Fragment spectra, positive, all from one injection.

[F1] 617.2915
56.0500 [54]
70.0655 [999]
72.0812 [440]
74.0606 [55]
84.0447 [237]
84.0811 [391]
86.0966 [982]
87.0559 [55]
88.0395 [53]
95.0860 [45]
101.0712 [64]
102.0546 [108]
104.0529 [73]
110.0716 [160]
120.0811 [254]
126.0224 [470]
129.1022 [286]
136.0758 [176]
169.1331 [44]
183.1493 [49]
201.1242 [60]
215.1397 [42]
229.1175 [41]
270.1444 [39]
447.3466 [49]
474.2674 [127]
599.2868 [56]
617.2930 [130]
By mass alone: 136.0758 C8H10NO+, 129.1022 C6H13N2O+, 120.0811 C8H10N+, 102.0546 C4H8NO2+, 101.0712 C4H9N2O+, 88.0395 C3H6NO2+, 87.0559 C3H7N2O+, 86.0966 C5H12N+, 84.0811 C5H10N+, 84.0447 C4H6NO+, 74.0606 C3H8NO+, 72.0812 C4H10N+, 70.0655 C4H8N+, 56.0500 C3H6N+. Possible markers: 136.0758 (tyrosine immonium), 120.0811 (phenylalanine immonium), 86.0966 (leucine or isoleucine immonium). Retention 210 s.

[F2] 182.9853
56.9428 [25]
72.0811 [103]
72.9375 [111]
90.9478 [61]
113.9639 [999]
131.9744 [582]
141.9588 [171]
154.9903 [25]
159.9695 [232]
Likely inorganic or metal-containing ion. (p = 0.80). Retention 212 s.

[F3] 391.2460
57.0704 [81] C4H9+
70.0655 [31]
71.0859 [153] C5H11+
86.0965 [86]
120.0809 [57]
149.0235 [999] C8H5O3+
150.0270 [22]
167.0342 [108] C8H7O4+
391.2464 [759] C21H36NaO5+ precursor
Ion formula probably C21H36NaO5+. A better scan would help confirm this. (p = 0.80). Retention 212 s.

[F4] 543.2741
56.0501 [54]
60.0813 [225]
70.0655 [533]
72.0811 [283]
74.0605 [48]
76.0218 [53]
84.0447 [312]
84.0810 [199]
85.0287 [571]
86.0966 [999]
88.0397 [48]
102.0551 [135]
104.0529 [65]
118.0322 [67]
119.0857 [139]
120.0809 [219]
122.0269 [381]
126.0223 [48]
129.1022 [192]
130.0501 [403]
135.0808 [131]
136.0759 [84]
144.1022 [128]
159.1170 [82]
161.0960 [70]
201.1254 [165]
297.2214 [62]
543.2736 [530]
By mass alone: 159.1170 C12H15+, 144.1022 C7H14NO2+, 136.0759 C8H10NO+, 135.0808 C9H11O+, 130.0501 C5H8NO3+, 120.0809 C8H10N+, 119.0857 C9H11+, 102.0551 C4H8NO2+, 86.0966 C5H12N+, 85.0287 C4H5O2+, 84.0810 C5H10N+, 84.0447 C4H6NO+, 72.0811 C4H10N+, 70.0655 C4H8N+, 60.0813 C3H10N+, 56.0501 C3H6N+. Possible markers: 120.0809 (phenylalanine immonium), 86.0966 (leucine or isoleucine immonium), 85.0287 (the acylcarnitine marker). Candidate ion formulas, none certain: C26H43N2O8S+ (96% of fragment height). Retention 212 s.

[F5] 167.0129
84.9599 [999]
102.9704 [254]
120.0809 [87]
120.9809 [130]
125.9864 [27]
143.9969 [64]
Likely inorganic or metal-containing ion. (p = 0.80). Retention 213 s.

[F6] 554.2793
70.0655 [240] C4H8N+
72.0813 [107] C4H10N+
84.0447 [81] C4H6NO+
84.0809 [76] C5H10N+
86.0966 [235] C5H12N+
88.0396 [21]
102.0552 [27]
110.0713 [24]
120.0809 [114] C8H10N+
129.1026 [70]
148.0041 [999]
393.2411 [90]
411.2513 [108]
429.2650 [51] C21H42NaO5S+
482.2318 [22]
518.2527 [86]
536.2708 [116]
Ion formula probably C26H45NNaO8S+. (p = 0.66). Retention 213 s.
Structure candidates for C26H45NO8S [M+Na]+, most likely first: CC(CCC(=O)NCCS(=O)(=O)O)C1CCC2C3C(O)CC4C(O)C(O)CCC4(C)C3CC(O)C12C 0.05; CC(CCC(=O)NCCS(=O)(=O)O)C1CCC2(O)C3C(O)CC4CC(O)CC(O)C4(C)C3CCC12C 0.04; CC(CCC(=O)NCCS(=O)(=O)O)C1CCC2C3C(O)C(O)C4CC(O)CCC4(C)C3CC(O)C12C (in silico) 0.03; something else 0.88

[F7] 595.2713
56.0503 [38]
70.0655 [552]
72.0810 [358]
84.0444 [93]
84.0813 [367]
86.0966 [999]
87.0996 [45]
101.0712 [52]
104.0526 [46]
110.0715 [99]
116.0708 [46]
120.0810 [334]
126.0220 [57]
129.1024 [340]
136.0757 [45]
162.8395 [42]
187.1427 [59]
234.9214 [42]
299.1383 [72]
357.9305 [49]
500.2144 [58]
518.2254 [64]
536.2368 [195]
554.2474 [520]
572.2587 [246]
By mass alone: 129.1024 C6H13N2O+, 120.0810 C8H10N+, 110.0715 C5H8N3+, 101.0712 C4H9N2O+, 86.0966 C5H12N+, 84.0813 C5H10N+, 84.0444 C4H6NO+, 72.0810 C4H10N+, 70.0655 C4H8N+. Possible markers: 120.0810 (phenylalanine immonium), 86.0966 (leucine or isoleucine immonium), 84.0813 (lysine or pipecolate immonium). Candidate ion formulas, none certain: C25H43N2O14+ (83% of fragment height). Retention 213 s.

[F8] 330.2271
60.0813 [151] C3H10N+
67.0547 [273] C5H7+
83.0858 [28]
85.0286 [172] C4H5O2+
86.0965 [25]
93.0698 [21]
105.0697 [21]
107.0854 [25]
109.1013 [999] C8H13+
110.1046 [25]
120.0809 [20]
127.1118 [521] C8H15O+
128.1150 [21]
133.1016 [34]
144.1024 [41] C7H14NO2+
145.0499 [25]
147.1172 [25]
171.1171 [37]
253.1942 [27]
254.2029 [101]
255.2079 [37]
271.1542 [65] C14H23O5+ (C3H9N lost)
311.1998 [22]
330.2277 [825] C17H32NO5+ precursor
Likely formula C17H31NO5 ([M+H]+, ion C17H32NO5+). (p = 0.89). Retention 216 s.

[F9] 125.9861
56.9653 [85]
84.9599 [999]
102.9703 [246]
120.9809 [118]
Probably not a sample metabolite as such: calcium adduct ion, CaC3H4NO2+. (p = 0.65). Retention 216 s.

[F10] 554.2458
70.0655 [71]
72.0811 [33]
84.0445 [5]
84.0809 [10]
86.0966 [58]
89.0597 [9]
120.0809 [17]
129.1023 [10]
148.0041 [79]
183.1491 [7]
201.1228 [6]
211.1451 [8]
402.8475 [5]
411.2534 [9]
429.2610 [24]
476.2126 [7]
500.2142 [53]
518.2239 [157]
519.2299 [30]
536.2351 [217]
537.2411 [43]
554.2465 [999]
Neutral losses: H2O to 536.2351, 2 H2O to 518.2239, 3 H2O to 500.2142. By mass alone: 120.0809 C8H10N+, 86.0966 C5H12N+, 72.0811 C4H10N+, 70.0655 C4H8N+. Possible markers: 86.0966 (leucine or isoleucine immonium), 70.0655 (proline immonium). Retention 218 s.

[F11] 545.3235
70.0655 [81] C4H8N+
86.0966 [84] C5H12N+
95.0856 [36]
121.1011 [42] C9H13+
126.0221 [999] C2H8NO3S+
133.1012 [41] C10H13+
135.1170 [42] C10H15+
138.0220 [39]
147.1170 [78] C11H15+
156.0327 [207] C3H10NO4S+
159.1170 [102] C12H15+
161.1326 [101] C12H17+
173.1327 [41] C13H17+
175.1485 [44] C13H19+
185.1324 [47] C14H17+
199.1484 [53] C15H19+
208.0641 [75] C7H14NO4S+
209.1333 [45] C16H17+
213.1639 [47] C16H21+
319.2419 [124]
337.2527 [278]
338.2540 [49]
355.2638 [127] C24H35O2+
462.2679 [341] C26H40NO4S+ (CH9NO3 lost)
463.2668 [61]
480.2784 [348] C26H42NO5S+ (CH7NO2 lost)
481.2787 [44]
498.2891 [42] C26H44NO6S+ (CH5NO lost)
Ion formula probably C27H49N2O7S+. (p = 0.55). Retention 218 s.

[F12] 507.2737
60.0813 [222] C3H10N+
70.0655 [89] C4H8N+
81.0701 [68] C6H9+
85.0286 [468] C4H5O2+
86.0965 [88] C5H12N+
93.0698 [113] C7H9+
95.0855 [65] C7H11+
105.0699 [60] C8H9+
107.0856 [62] C8H11+
111.0440 [63] C6H7O2+
119.0857 [185] C9H11+
120.0807 [101] C8H10N+
121.1011 [83] C9H13+
123.0801 [105] C8H11O+
126.0221 [604] C2H8NO3S+
137.0962 [130] C9H13O+
144.1024 [221] C7H14NO2+
148.0039 [75]
161.1325 [86] C12H17+
162.1126 [64] C7H16NO3+
175.1483 [180] C13H19+
185.1328 [209] C14H17+
203.1431 [209] C14H19O+
221.1541 [348] C14H21O2+
346.1697 [106] C16H28NO5S+
381.2747 [90] C21H37N2O4+
382.2591 [502] C21H36NO5+
507.2736 [999] C23H43N2O8S+ precursor
Likely formula C23H42N2O8S ([M+H]+, ion C23H43N2O8S+). (p = 0.77). Retention 221 s.
Structure candidates for C23H42N2O8S [M+H]+, most likely first: C[N+](C)(C)CC(CC(=O)[O-])OC(=O)CCCCCCCC=CCCCC(=O)NCCS(=O)(=O)O (in silico) 0.11; something else 0.89

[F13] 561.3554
70.0656 [156] C4H8N+
72.0812 [66] C4H10N+
84.0810 [43] C5H10N+
86.0966 [883] C5H12N+
104.0527 [40] C4H10NS+
105.0697 [37]
126.0221 [999] C2H8NO3S+
132.1019 [121] C6H14NO2+
133.1010 [37]
145.1010 [40]
159.1172 [147] C12H15+
161.1329 [59] C12H17+
171.1163 [38]
173.1314 [60]
199.1481 [38]
201.1239 [59] C9H17N2O3+
227.1442 [48] C16H19O+
287.1416 [44] C13H23N2O3S+
319.2446 [43] C21H35S+
337.2532 [274] C16H37N2O3S+
338.2592 [54]
355.2649 [61]
462.2671 [242] C26H40NO4S+ (C2H13NO3 lost)
463.2721 [68]
480.2802 [363] C26H42NO5S+ (C2H11NO2 lost)
481.2812 [132]
492.4070 [132]
493.4115 [40]
Ion formula probably C28H53N2O7S+. Likely class: Steroids and steroid derivatives. (p = 0.68). Retention 221 s.
Structure candidates for C28H49NO7S [M+NH4]+, most likely first: CCC1C(O)C2C3CCC(C(C)CCC(=O)NCCS(=O)(=O)O)C3(C)CC(O)C2C2(C)CCC(O)CC12 0.10; COC1(OC)CCC2(C)C(CC(O)C3C2CCC2(C)C(C(C)CCC(=O)NCCS(=O)(=O)O)CCC32)C1 (in silico) 0.06; something else 0.84

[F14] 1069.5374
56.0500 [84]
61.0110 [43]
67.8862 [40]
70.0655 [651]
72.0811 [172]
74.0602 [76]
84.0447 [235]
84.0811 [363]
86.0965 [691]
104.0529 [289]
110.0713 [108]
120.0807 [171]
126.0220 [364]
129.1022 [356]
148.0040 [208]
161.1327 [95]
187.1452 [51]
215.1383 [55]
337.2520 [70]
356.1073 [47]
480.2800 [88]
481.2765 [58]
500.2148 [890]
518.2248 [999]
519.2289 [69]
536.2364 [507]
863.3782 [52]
By mass alone: 161.1327 C12H17+, 129.1022 C6H13N2O+, 120.0807 C8H10N+, 110.0713 C5H8N3+, 86.0965 C5H12N+, 84.0811 C5H10N+, 84.0447 C4H6NO+, 74.0602 C3H8NO+, 72.0811 C4H10N+, 70.0655 C4H8N+, 56.0500 C3H6N+. Possible markers: 120.0807 (phenylalanine immonium), 86.0965 (leucine or isoleucine immonium), 84.0811 (lysine or pipecolate immonium). Retention 221 s.

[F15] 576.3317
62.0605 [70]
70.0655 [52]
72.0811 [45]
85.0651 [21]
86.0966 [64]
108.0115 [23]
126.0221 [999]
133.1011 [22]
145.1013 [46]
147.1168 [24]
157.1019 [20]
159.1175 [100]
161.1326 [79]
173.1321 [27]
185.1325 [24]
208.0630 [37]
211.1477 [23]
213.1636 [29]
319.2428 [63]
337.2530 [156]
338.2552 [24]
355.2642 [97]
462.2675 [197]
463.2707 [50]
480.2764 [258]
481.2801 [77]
By mass alone: 161.1326 C12H17+, 159.1175 C12H15+, 86.0966 C5H12N+, 70.0655 C4H8N+, 62.0605 C2H8NO+. Retention 226 s.

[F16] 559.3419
70.0655 [65] C4H8N+
72.0813 [26]
85.0285 [29]
85.0654 [25]
86.0965 [96] C5H12N+
120.0809 [34]
126.0221 [999] C2H8NO3S+
147.1167 [80] C11H15+
159.1172 [114] C12H15+
161.1325 [92] C12H17+
162.1121 [24]
173.1333 [24]
199.1478 [55] C15H19+
208.0638 [37]
213.1625 [32]
227.1800 [28]
319.2412 [75] C16H35N2O2S+
335.2362 [37]
337.2531 [193] C16H37N2O3S+
338.2558 [31]
355.2643 [67]
447.3484 [34]
462.2675 [267] C26H40NO4S+ (C2H11NO3 lost)
480.2793 [278] C26H42NO5S+ (C2H9NO2 lost)
481.2825 [61]
490.3891 [31]
518.2262 [62]
536.2358 [28]
Ion formula probably C28H51N2O7S+. (p = 0.59). Retention 226 s.
Structure candidates for C28H47NO7S [M+NH4]+, most likely first: CC(CCC(=O)NCCS(=O)(=O)O)C1CCC2C3C(=O)CC4CC(OCCO)CCC4(C)C3CCC12C (in silico) 0.11; something else 0.89

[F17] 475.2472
60.0813 [146] C3H10N+
67.0546 [53] C5H7+
76.0218 [27]
81.0701 [93] C6H9+
84.0812 [30]
85.0286 [999] C4H5O2+
95.0492 [35]
102.0372 [29]
109.1014 [55] C8H13+
118.0322 [26]
122.0271 [215] C3H8NO2S+
123.1170 [102] C9H15+
130.0501 [29]
130.0864 [155] C6H12NO2+
131.0164 [25]
132.0115 [150] C4H6NO2S+
133.1014 [42] C10H13+
144.1022 [88] C7H14NO2+
146.0271 [41] C5H8NO2S+
148.0428 [119] C5H10NO2S+
148.0971 [33]
151.1119 [149] C10H15O+
164.0378 [134] C5H10NO3S+
169.1225 [130] C10H17O2+
253.1436 [344] C14H21O4+
254.1469 [29]
298.2002 [51]
475.2478 [668] C22H39N2O7S+ precursor
Likely formula C22H38N2O7S ([M+H]+, ion C22H39N2O7S+). (p = 0.77). Retention 228 s.
Structure candidates for C22H38N2O7S [M+H]+, most likely first: CCCCCC=CC(CC(=O)OC(CC(=O)[O-])C[N+](C)(C)C)SCC(NC(C)=O)C(=O)O (in silico) 0.11; CCCCCC=CC(CC(=O)OC(CCC(=O)[O-])[N+](C)(C)C)SCC(NC(C)=O)C(=O)O (in silico) 0.05; something else 0.84

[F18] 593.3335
164.0709 [20]
271.1441 [33]
285.1595 [69] C17H21N2O2+
343.1658 [406] C19H23N2O4+
344.1734 [999] C19H24N2O4+•
345.1767 [117]
468.2495 [109] C26H34N3O5+
469.2566 [64]
593.3341 [194] C33H45N4O6+ precursor
Likely formula C33H44N4O6 ([M+H]+, ion C33H45N4O6+). Likely class: Tetrapyrroles and derivatives. (p = 0.74). Retention 230 s.
Structure candidates for C33H44N4O6 [M+H]+, most likely first: CCC1=C(C)C(Cc2[nH]c(C=C3N=C(CC4NC(=O)C(C)C4CC)C(C)=C3CCC(=O)O)c(CCC(=O)O)c2C)NC1=O (in silico) 0.16; something else 0.84

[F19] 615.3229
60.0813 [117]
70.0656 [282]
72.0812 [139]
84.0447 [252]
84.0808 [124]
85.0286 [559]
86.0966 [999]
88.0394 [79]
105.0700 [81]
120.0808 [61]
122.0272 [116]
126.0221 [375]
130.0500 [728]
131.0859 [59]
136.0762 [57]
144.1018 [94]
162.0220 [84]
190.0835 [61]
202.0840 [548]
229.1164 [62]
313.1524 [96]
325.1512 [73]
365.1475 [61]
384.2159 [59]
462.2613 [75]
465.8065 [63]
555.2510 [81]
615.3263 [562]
By mass alone: 136.0762 C8H10NO+, 131.0859 C10H11+, 130.0500 C5H8NO3+, 120.0808 C8H10N+, 105.0700 C8H9+, 88.0394 C3H6NO2+, 86.0966 C5H12N+, 85.0286 C4H5O2+, 84.0808 C5H10N+, 84.0447 C4H6NO+, 72.0812 C4H10N+, 70.0656 C4H8N+, 60.0813 C3H10N+. Possible markers: 86.0966 (leucine or isoleucine immonium), 85.0286 (the acylcarnitine marker), 84.0447 (glutamate or glutamine fragment). Retention 231 s.
